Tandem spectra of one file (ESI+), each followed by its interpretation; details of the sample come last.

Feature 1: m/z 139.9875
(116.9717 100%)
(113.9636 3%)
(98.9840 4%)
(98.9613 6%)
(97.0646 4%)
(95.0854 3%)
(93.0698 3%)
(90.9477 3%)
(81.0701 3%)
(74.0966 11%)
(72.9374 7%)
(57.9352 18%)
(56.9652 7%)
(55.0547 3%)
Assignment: Likely inorganic or metal-containing ion. Retention time: 7.2 min.

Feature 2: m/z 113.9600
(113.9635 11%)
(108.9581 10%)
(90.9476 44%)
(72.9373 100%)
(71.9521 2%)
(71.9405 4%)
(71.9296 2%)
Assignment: Likely inorganic or metal-containing ion. Retention time: 7.3 min.

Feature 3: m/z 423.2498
(311.1247 2%)
(293.1142 2%)
(237.0519 10%) (C8H14O6P+)
(199.0000 5%) (C4H8O7P+)
(181.9928 2%)
(180.9894 100%) (C4H6O6P+)
(162.9789 22%) (C4H4O5P+)
(152.9946 23%) (C3H6O5P+)
(134.9838 4%)
(57.0703 2%)
Assignment: [M+H]+ of C20H39O7P; best candidate, uncertain: dibutyl 2-dibutoxyphosphorylbutanedioate, CCCCOC(=O)CC(C(=O)OCCCC)P(=O)(OCCCC)OCCCC. Retention time: 7.3 min.
Candidates for C20H39O7P [M+H]+, with the chance of each: dibutyl 2-dibutoxyphosphorylbutanedioate, CCCCOC(=O)CC(C(=O)OCCCC)P(=O)(OCCCC)OCCCC 0.64; other 0.36

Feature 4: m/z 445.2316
(445.2322 100%) (precursor)
(390.1719 2%)
(389.1699 21%) (C16H31NaO7P+ loss of C4H8)
(371.1585 6%) (C16H29NaO6P+ loss of C4H10O)
(343.1651 8%) (C15H29NaO5P+)
(333.1073 7%) (C12H23NaO7P+)
(316.1009 2%)
(315.0963 22%) (C12H21NaO6P+)
(289.1166 2%) (C11H23NaO5P+)
(287.1013 6%) (C11H21NaO5P+)
(259.0338 18%) (C8H13NaO6P+)
(231.0392 3%) (C7H13NaO5P+)
(179.0676 20%) (C8H12NaO3+)
(177.0289 5%) (C4H11NaO4P+)
Assignment: [M+Na]+ of C20H39O7P; best candidate, uncertain: dibutyl 2-dibutoxyphosphorylbutanedioate, CCCCOC(=O)CC(C(=O)OCCCC)P(=O)(OCCCC)OCCCC. Retention time: 7.3 min.
Candidates for C20H39O7P [M+Na]+, with the chance of each: dibutyl 2-dibutoxyphosphorylbutanedioate, CCCCOC(=O)CC(C(=O)OCCCC)P(=O)(OCCCC)OCCCC 0.54; CC(C)COC(=O)CC(C(=O)OCC(C)C)P(=O)(OCC(C)C)OCC(C)C (in silico) 0.06; other 0.40

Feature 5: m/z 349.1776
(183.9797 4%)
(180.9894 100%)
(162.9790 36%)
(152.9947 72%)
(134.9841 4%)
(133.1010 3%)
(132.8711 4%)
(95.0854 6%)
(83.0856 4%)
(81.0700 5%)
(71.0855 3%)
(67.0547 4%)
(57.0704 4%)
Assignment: Fragments with one fitting formula: 95.0854 C7H11+. Ranked ion formulas (unconfirmed): C16H30O6P+ 0.19. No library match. Retention time: 7.3 min.

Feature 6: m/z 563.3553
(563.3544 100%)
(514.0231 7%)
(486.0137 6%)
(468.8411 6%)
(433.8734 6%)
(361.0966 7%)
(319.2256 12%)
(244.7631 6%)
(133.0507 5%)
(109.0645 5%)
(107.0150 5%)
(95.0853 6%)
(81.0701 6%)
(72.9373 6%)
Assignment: Tentative composition C30H52NaO8+. A better scan would help confirm this. Retention time: 7.3 min.

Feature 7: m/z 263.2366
(263.2364 100%) (precursor)
(245.2262 46%) (C18H29+ loss of H2O)
(161.1327 17%) (C12H17+)
(147.1168 19%) (C11H15+)
(135.1166 18%) (C10H15+)
(133.1010 28%) (C10H13+)
(123.1170 22%) (C9H15+)
(121.1011 22%) (C9H13+)
(109.1011 55%) (C8H13+)
(107.0855 18%) (C8H11+)
(95.0855 72%) (C7H11+)
(81.0700 66%) (C6H9+)
(69.0702 21%) (C5H9+)
(67.0546 34%) (C5H7+)
Assignment: Composition C18H31O+; not identified further. Retention time: 7.4 min.

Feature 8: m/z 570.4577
(468.3764 3%)
(177.1120 16%) (C8H17O4+)
(133.0858 47%) (C6H13O3+)
(126.0082 4%)
(117.0912 3%)
(97.1010 4%) (C7H13+)
(89.0598 100%) (C4H9O2+)
(85.1012 14%) (C6H13+)
(83.0855 4%)
(81.0699 4%) (C6H9+)
(73.0652 5%) (C4H9O+)
(71.0858 22%) (C5H11+)
(69.0701 4%) (C5H9+)
(57.0703 29%) (C4H9+)
Assignment: [M+NH4]+ of C29H60O9; a weak lead is CCCCCCCCCCCCCOCCOCCOCCOCCOCCOCCOCCOCCO or something close to it. Retention time: 7.4 min.
Candidates for C29H60O9 [M+NH4]+, with the chance of each: CCCCCCCCCCCCCOCCOCCOCCOCCOCCOCCOCCOCCO 0.54; CC(C)CCCCCCCCCCOCCOCCOCCOCCOCCOCCOCCOCCO 0.05; CCCCCCCCCCCC(C)OCCOCCOCCOCCOCCOCCOCCOCCO 0.04; other 0.37

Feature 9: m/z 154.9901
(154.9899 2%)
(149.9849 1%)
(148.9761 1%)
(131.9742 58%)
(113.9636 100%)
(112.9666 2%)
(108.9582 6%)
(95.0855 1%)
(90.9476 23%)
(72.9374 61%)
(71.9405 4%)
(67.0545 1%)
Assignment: Likely inorganic or metal-containing ion. Retention time: 7.7 min.

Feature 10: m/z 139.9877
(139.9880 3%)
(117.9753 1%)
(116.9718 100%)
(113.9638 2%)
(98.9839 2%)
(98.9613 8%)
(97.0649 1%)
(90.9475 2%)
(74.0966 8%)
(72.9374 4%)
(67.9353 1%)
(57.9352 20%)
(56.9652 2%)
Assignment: Likely inorganic or metal-containing ion. A better scan would help confirm this. Retention time: 7.7 min.

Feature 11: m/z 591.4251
(412.3656 13%)
(411.3617 100%) (C29H47O+)
(199.0950 3%)
(188.8895 3%)
(184.8586 3%)
(149.0958 3%)
(124.0068 3%)
(107.0854 4%)
(105.8710 3%)
(95.0855 3%)
(93.0698 5%) (C7H9+)
(81.0699 27%) (C6H9+)
Assignment: [M+H]+ of C35H58O7; a weak lead is CCC(CCC(C)C1CCC2C3C(=O)C=C4CC(OC5OC(CO)C(O)C(O)C5O)CCC4(C)C3CCC12C)C(C)C or something close to it. Retention time: 7.7 min.
Candidates for C35H58O7 [M+H]+, with the chance of each: CCC(CCC(C)C1CCC2C3C(=O)C=C4CC(OC5OC(CO)C(O)C(O)C5O)CCC4(C)C3CCC12C)C(C)C 0.64; other 0.36

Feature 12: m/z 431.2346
(375.1725 100%) (C21H28O4P+ loss of C4H8)
(319.1088 60%) (C17H20O4P+)
(263.0464 82%) (C13H12O4P+)
(187.9886 6%)
(109.0642 6%) (C7H9O+)
(95.0853 7%) (C7H11+)
(57.0703 63%) (C4H9+)
Assignment: Ion C25H36O4P+, likely [M+H]+ of C25H35O4P; structure open. Likely class: Organic phosphoric acids and derivatives. Retention time: 7.7 min.

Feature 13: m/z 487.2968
(487.2972 2%) (precursor)
(431.2351 19%) (C25H36O4P+ loss of C4H8)
(424.2989 1%)
(376.1757 12%)
(375.1718 100%) (C21H28O4P+)
(333.2581 2%)
(320.1133 2%)
(319.1091 50%) (C17H20O4P+)
(263.0460 53%) (C13H12O4P+)
(121.1003 1%)
(81.0700 1%)
(58.0120 1%)
(57.0703 39%) (C4H9+)
Assignment: [M+H]+ of C29H43O4P; best candidate, uncertain: CC(C)(C)c1cc2c(c(C(C)(C)C)c1)OP(=O)(O)Oc1c(cc(C(C)(C)C)cc1C(C)(C)C)C2. Retention time: 7.8 min.
Candidates for C29H43O4P [M+H]+, with the chance of each: CC(C)(C)c1cc2c(c(C(C)(C)C)c1)OP(=O)(O)Oc1c(cc(C(C)(C)C)cc1C(C)(C)C)C2 0.53; CC(C)(C)c1ccc2c(C(C)(C)C)c1Cc1c(C(C)(C)C)ccc(c1C(C)(C)C)OP(=O)(O)O2 0.04; COP1(=O)Oc2c(cc(C(C)(C)C)cc2C(C)(C)C)-c2cc(C(C)(C)C)cc(C(C)(C)C)c2O1 0.04; CC(C)(C)c1cc2c(c(C(C)(C)C)c1)Cc1c(cc(C(C)(C)C)cc1C(C)(C)C)OP(=O)(O)O2 0.04; other 0.35

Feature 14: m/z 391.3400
(195.1224 14%) (C8H19O5+)
(133.8940 3%)
(133.0860 32%)
(107.0703 6%) (C4H11O3+)
(103.0733 4%)
(95.0853 3%)
(89.0597 100%)
(87.0436 3%)
(85.1014 21%) (C6H13+)
(83.0853 3%)
(73.0651 3%)
(71.0858 27%) (C5H11+)
(69.0704 4%)
(57.0704 21%) (C4H9+)
Assignment: [M+H]+ of C22H46O5; a weak lead is 2-[2-[2-(2-tetradecoxyethoxy)ethoxy]ethoxy]ethanol, CCCCCCCCCCCCCCOCCOCCOCCOCCO or something close to it. Likely class: Organooxygen compounds. Retention time: 7.9 min.
Candidates for C22H46O5 [M+H]+, with the chance of each: 2-[2-[2-(2-tetradecoxyethoxy)ethoxy]ethoxy]ethanol, CCCCCCCCCCCCCCOCCOCCOCCOCCO 0.65; other 0.35

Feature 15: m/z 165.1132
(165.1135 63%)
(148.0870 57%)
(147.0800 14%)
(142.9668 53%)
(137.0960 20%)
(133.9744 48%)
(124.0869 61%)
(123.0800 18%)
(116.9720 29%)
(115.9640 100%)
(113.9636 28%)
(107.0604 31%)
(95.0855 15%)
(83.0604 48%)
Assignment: Tentative composition C8H13N4+. Retention time: 8.0 min.

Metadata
Organism: Homo sapiens
Acquired on: Q Exactive
Preparation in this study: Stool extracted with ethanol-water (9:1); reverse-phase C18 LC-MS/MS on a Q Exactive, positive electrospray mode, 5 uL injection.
Extract: ethanol-water (9:1)
Treatment: sleep restriction/sleep loss
Time: visit 2
Method: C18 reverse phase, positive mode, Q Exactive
Material: stool
Title: ONR Primary - Stool
MassIVE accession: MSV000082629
